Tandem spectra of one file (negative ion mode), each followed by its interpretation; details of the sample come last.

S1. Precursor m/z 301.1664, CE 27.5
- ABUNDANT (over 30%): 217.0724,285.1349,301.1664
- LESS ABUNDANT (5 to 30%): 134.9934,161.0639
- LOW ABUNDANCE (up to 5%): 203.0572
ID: Tentative formulas, best first: C15H25O6- 0.22.

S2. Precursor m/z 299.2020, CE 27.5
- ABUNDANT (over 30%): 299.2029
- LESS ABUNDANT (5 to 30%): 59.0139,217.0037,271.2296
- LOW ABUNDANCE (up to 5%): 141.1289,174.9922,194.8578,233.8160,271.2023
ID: [M-H]- of C20H28O2; best candidate, uncertain: dehydroabietic acid, CC(C)c1ccc2c(c1)CCC1C(C)(C(=O)O)CCCC21C.

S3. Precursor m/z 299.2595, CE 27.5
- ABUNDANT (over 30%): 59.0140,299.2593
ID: Best ion formula, uncertain: C18H35O3-. Estimated probability 0.89.

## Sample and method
Source given for the study: Prunus persica
Acquired on: Q Exactive
Data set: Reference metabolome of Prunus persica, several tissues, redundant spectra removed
